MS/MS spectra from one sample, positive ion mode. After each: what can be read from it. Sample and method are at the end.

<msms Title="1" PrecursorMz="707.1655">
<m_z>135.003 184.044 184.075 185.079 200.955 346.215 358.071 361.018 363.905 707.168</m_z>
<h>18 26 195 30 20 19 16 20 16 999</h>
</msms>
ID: Reads as siloxane background ion. A better scan would help confirm this. tR 8.5 min.

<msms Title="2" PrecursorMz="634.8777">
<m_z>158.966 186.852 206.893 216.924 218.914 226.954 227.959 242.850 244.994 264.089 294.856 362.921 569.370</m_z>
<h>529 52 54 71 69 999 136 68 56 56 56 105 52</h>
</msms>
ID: Reads as inorganic or metal-containing ion. tR 9.5 min.

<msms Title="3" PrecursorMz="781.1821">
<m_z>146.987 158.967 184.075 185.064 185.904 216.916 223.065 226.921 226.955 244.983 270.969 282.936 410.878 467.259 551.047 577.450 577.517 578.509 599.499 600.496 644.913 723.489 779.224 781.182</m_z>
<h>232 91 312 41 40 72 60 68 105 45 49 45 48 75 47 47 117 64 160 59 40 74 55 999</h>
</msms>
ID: Reads as siloxane background ion. A better scan would help confirm this. tR 8.9 min.

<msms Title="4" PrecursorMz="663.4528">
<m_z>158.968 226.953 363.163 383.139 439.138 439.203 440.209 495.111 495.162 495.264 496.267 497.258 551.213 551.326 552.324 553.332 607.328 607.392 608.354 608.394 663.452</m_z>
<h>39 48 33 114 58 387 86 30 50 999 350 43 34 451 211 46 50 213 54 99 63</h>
<ion>"" "" "" "C22H24O4P+" "" "C26H32O4P+" "" "" "" "C30H40O4P+" "" "" "" "C34H48O4P+" "" "" "" "C38H56O4P+" "" "" "C42H64O4P+ precursor"</ion>
</msms>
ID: [M+H]+ of C42H63O4P, probably Tris(2,4-di-tert-butylphenyl)phosphate, CC(C)(C)c1ccc(OP(=O)(Oc2ccc(C(C)(C)C)cc2C(C)(C)C)Oc2ccc(C(C)(C)C)cc2C(C)(C)C)c(C(C)(C)C)c1. Class: Organic phosphoric acids and derivatives. tR 9.8 min.
Possible structures for C42H63O4P [M+H]+ (probability): Tris(2,4-di-tert-butylphenyl)phosphate, CC(C)(C)c1ccc(OP(=O)(Oc2ccc(C(C)(C)C)cc2C(C)(C)C)Oc2ccc(C(C)(C)C)cc2C(C)(C)C)c(C(C)(C)C)c1 0.82; none of these 0.18

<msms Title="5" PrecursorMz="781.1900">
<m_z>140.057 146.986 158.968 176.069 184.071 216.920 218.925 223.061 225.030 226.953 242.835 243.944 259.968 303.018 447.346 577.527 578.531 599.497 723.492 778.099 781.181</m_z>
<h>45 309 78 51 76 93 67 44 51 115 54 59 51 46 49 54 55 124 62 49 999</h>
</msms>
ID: Reads as siloxane background ion. A better scan would help confirm this. tR 8.9 min.

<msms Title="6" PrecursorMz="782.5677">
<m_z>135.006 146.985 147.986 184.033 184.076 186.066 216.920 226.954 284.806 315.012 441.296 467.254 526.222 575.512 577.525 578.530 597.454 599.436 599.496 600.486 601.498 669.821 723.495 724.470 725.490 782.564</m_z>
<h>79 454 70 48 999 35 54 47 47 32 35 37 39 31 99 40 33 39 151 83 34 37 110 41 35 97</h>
<ion>"" "C4H4O4P+" "" "" "C12H10NO+" "" "" "" "" "" "" "" "" "" "" "" "" "" "" "" "" "" "C41H72O8P+" "" "" "C44H81NO8P+ precursor"</ion>
</msms>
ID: Likely the lipid PC 36:4 (C44H80NO8P, [M+H]+). tR 8.5 min.

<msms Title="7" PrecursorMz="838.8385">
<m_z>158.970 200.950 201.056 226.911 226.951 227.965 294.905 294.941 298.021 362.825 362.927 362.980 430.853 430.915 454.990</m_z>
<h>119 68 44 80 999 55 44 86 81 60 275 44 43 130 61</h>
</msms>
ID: Probably not a sample metabolite as such: salt cluster ion, C12H8O20F6Na11+. tR 10.8 min.

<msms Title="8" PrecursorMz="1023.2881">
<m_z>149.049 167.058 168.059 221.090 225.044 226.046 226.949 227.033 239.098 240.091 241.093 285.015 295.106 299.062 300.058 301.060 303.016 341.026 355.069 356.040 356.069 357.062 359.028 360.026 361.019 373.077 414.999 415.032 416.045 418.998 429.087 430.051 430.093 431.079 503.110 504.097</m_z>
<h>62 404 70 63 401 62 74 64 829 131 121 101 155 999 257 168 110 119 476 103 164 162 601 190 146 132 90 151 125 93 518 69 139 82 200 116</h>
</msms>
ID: Reads as siloxane background ion. tR 10.6 min.

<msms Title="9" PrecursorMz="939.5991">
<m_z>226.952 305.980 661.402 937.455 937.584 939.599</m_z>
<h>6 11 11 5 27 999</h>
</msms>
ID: Tentative composition C51H88O13P+. A better scan would help confirm this. tR 8.6 min.

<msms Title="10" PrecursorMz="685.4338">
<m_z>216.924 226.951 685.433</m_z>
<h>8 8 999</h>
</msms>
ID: Composition C42H63NaO4P+; not identified further. Another ion of the same compound would help confirm this. tR 9.7 min.

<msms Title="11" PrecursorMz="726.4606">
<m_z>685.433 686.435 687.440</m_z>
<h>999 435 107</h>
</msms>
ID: Tentative formulas, best first: C35H68NO14+ (90% of fragment height). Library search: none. tR 9.8 min.

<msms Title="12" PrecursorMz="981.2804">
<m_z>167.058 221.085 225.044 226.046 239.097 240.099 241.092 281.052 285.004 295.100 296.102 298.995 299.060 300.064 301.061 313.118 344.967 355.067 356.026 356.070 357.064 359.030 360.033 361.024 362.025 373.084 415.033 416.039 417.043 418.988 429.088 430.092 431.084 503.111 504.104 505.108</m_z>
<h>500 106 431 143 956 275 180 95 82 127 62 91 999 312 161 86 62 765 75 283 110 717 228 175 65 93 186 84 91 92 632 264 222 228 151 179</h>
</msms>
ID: Reads as siloxane background ion. tR 10.6 min.

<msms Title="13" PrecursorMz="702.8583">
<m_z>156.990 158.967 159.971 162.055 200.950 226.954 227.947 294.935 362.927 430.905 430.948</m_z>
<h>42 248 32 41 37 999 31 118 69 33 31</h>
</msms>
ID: Probably not a sample metabolite as such: salt cluster ion, C7H14O21P2Na9+. tR 10.1 min.

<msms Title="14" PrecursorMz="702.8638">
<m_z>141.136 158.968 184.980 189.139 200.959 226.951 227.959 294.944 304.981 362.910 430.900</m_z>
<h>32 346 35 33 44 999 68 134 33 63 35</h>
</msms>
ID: Probably not a sample metabolite as such: salt cluster ion, C10O10F15Na6+. tR 10.7 min.

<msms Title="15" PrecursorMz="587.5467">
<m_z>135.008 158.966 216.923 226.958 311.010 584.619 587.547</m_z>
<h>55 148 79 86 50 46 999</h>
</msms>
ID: Reads as inorganic or metal-containing ion. tR 10.6 min.

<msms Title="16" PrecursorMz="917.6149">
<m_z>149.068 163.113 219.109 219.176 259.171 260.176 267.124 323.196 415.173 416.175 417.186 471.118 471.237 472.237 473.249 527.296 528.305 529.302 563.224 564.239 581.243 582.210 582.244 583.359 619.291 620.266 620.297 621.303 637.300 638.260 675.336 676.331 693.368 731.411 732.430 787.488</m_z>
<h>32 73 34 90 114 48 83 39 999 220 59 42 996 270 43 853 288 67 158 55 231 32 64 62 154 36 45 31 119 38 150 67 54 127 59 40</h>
<ion>"" "C11H15O+" "" "C15H23O+" "C17H23O2+" "" "C14H19O5+" "" "C23H27O7+" "" "" "" "C27H35O7+" "" "" "C31H43O7+" "" "" "C32H35O9+" "" "C32H37O10+" "" "" "C35H51O7+" "C36H43O9+" "" "" "" "C36H45O10+" "" "" "" "C40H53O10+" "C44H59O9+" "" ""</ion>
</msms>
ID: [M+H]+ of C56H84O10; best candidate, uncertain: CC(C)(C)c1cc(CCC(=O)OCC(CO)(COC(=O)CCc2cc(C(C)(C)C)c(O)c(C(C)(C)C)c2)COC(=O)CCc2cc(C(C)(C)C)c(O)c(C(C)(C)C)c2)cc(C(C)(C)C)c1O. tR 8.6 min.
Possible structures for C56H84O10 [M+H]+ (probability): CC(C)(C)c1cc(CCC(=O)OCC(CO)(COC(=O)CCc2cc(C(C)(C)C)c(O)c(C(C)(C)C)c2)COC(=O)CCc2cc(C(C)(C)C)c(O)c(C(C)(C)C)c2)cc(C(C)(C)C)c1O 0.70; none of these 0.30

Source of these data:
Source given for the study: animalia
Acquired on: maXis
Preparation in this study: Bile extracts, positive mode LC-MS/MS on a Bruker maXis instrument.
Material: bile
Method: positive mode LC-MS/MS, maXis
Title: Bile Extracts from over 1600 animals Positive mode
Keywords: Bile Acids, Animals, Bile Salts
